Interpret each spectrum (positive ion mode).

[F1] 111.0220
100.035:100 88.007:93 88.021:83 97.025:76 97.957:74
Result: Ion formula probably C2H8O3P+. This scan alone may not settle the call. Some main peaks are unassigned, so the spectrum may be mixed. It comes off at 7.9 min.

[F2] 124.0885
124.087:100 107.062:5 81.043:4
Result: Precursor loses NH3 to 107.062. C6H10N3+; most likely C6H9N3 as [M+H]+. No structure assigned. This scan alone may not settle the call. (p = 0.71). It comes off at 8.0 min.
Ranked candidates for C6H9N3 [M+H]+: 0.33 2-amino-4,6-dimethylpyrimidine, Cc1cc(C)nc(N)n1 | 0.03 2,5-dimethylpyrimidin-4-amine, Cc1ncc(C)c(N)n1 | 0.64 none of these

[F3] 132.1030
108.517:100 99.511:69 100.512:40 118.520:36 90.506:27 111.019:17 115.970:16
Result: The ion is C6H14NO2+. This scan alone may not settle the call. Some main peaks are unassigned, so the spectrum may be mixed. It comes off at 8.0 min.

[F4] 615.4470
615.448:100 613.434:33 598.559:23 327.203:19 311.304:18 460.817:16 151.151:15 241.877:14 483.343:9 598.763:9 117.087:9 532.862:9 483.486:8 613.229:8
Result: The ion is C32H64NaO9+. This ion alone may not settle the call. It comes off at 8.2 min.

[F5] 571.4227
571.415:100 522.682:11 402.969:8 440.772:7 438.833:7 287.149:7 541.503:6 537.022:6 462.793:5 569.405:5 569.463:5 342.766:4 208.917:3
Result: Ion formula probably C30H60NaO8+. This ion alone may not settle the call. It comes off at 8.2 min.

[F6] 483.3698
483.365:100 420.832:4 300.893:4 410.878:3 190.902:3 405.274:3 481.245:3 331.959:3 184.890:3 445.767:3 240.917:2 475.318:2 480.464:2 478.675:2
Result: Ion formula probably C26H52NaO6+. This ion alone may not settle the call. It comes off at 8.2 min.

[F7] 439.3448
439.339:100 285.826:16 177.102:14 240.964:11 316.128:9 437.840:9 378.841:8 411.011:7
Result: The ion is C24H48NaO5+. This ion alone may not settle the call. It comes off at 8.2 min.

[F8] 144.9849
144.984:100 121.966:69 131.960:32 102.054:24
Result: The ion is C5H2N2NaS+. This scan alone may not settle the call. Some main peaks are unassigned, so the spectrum may be mixed. It comes off at 8.4 min.

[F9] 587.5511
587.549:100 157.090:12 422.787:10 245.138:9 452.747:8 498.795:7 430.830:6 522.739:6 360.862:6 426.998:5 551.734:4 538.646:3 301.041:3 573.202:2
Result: The ion is C36H72N2NaO2+. This ion alone may not settle the call. It comes off at 8.5 min.

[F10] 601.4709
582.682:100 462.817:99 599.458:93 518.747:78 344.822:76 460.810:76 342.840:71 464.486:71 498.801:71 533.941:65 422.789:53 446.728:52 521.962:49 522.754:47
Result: Ion formula probably C32H66NaO8+. This ion alone may not settle the call. It comes off at 8.5 min.

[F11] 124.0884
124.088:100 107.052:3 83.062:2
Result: The ion is C6H10N3+. It comes off at 8.5 min.

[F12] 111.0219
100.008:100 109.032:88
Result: Ion formula probably C2H8O3P+. This scan alone may not settle the call. It comes off at 8.6 min.

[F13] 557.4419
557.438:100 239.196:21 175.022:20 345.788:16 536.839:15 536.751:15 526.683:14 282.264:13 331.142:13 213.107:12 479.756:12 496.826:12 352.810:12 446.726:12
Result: Ion formula probably C30H62NaO7+. This ion alone may not settle the call. Some main peaks are unassigned, so the spectrum may be mixed. It comes off at 8.6 min.

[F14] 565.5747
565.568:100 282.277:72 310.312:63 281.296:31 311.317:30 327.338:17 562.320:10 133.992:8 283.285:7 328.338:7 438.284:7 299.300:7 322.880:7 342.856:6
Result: [M+H]+ of C36H72N2O2; probably N-[2-(hexadecanoylamino)ethyl]octadecanamide, CCCCCCCCCCCCCCCCCC(=O)NCCNC(=O)CCCCCCCCCCCCCCC or a near isomer. (p = 0.71). It comes off at 8.6 min.
Ranked candidates for C36H72N2O2 [M+H]+: 0.71 N-[2-(hexadecanoylamino)ethyl]octadecanamide, CCCCCCCCCCCCCCCCCC(=O)NCCNC(=O)CCCCCCCCCCCCCCC | 0.29 none of these

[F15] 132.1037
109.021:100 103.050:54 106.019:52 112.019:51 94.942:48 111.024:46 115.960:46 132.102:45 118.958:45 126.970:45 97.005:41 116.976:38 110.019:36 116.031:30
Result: Ion formula probably C6H14NO2+. This scan alone may not settle the call. Some main peaks are unassigned, so the spectrum may be mixed. It comes off at 8.6 min.

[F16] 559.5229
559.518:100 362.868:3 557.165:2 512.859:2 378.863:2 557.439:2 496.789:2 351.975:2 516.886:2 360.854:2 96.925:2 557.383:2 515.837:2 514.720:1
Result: Ion formula probably C34H68N2NaO2+. This ion alone may not settle the call. It comes off at 8.8 min.

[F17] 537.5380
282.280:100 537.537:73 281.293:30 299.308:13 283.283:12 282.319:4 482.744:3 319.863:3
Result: [M+H]+ of C34H68N2O2; a weak lead is N-[2-(hexadecanoylamino)ethyl]hexadecanamide, CCCCCCCCCCCCCCCC(=O)NCCNC(=O)CCCCCCCCCCCCCCC or something close to it. Class: Fatty Acyls. This scan alone may not settle the call. (p = 0.53). It comes off at 8.9 min.
Ranked candidates for C34H68N2O2 [M+H]+: 0.53 N-[2-(hexadecanoylamino)ethyl]hexadecanamide, CCCCCCCCCCCCCCCC(=O)NCCNC(=O)CCCCCCCCCCCCCCC | 0.47 none of these

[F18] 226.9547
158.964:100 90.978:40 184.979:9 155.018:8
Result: Reads as inorganic or metal-containing ion. (p = 0.80). It comes off at 9.0 min.

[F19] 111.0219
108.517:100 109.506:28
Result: Ion formula probably C2H8O3P+. This scan alone may not settle the call. It comes off at 9.1 min.

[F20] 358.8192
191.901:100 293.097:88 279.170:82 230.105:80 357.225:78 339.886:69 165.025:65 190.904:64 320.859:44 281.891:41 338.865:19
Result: Reads as inorganic or metal-containing ion. This scan alone may not settle the call. (p = 0.74). It comes off at 9.2 min.

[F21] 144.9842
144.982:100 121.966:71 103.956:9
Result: Ion formula probably C5H2N2NaS+. This scan alone may not settle the call. It comes off at 9.2 min.

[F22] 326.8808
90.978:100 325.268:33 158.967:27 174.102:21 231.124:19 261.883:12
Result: Reads as inorganic or metal-containing ion. This scan alone may not settle the call. (p = 0.75). It comes off at 9.3 min.

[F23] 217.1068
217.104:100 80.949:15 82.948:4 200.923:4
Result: Reads as inorganic or metal-containing ion. This scan alone may not settle the call. (p = 0.78). It comes off at 9.3 min.

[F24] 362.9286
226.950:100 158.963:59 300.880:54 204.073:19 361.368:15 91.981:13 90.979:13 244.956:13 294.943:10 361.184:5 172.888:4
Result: Reads as inorganic or metal-containing ion. (p = 0.80). It comes off at 9.3 min.

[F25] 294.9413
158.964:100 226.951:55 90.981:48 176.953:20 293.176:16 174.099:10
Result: Reads as salt cluster ion (C4O4F6Na3+). (p = 0.97). It comes off at 9.4 min.

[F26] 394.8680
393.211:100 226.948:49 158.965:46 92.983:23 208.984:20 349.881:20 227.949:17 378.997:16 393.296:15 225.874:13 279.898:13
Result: Reads as salt cluster ion (C3H7O8Cl2Na5K+). This scan alone may not settle the call. (p = 0.88). It comes off at 9.4 min.

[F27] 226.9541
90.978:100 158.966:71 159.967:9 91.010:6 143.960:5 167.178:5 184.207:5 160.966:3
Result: Reads as salt cluster ion (C3H3O6Na4+). This scan alone may not settle the call. (p = 0.90). It comes off at 9.6 min.

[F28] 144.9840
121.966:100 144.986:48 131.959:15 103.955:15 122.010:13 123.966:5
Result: Ion formula probably C5H2N2NaS+. This scan alone may not settle the call. Some main peaks are unassigned, so the spectrum may be mixed. It comes off at 9.6 min.

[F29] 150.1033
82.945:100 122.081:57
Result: Ion formula probably C8H12N3+. This scan alone may not settle the call. Some main peaks are unassigned, so the spectrum may be mixed. It comes off at 9.6 min.

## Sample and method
Instrument: maXis
Study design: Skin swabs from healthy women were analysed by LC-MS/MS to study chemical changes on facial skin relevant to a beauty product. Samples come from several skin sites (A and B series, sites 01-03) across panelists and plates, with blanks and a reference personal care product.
Run type: blank
Method: C18 reverse phase, ESI positive, maXis
Data set: Shiseido skin samples
Keywords: skin, beauty products
Accession: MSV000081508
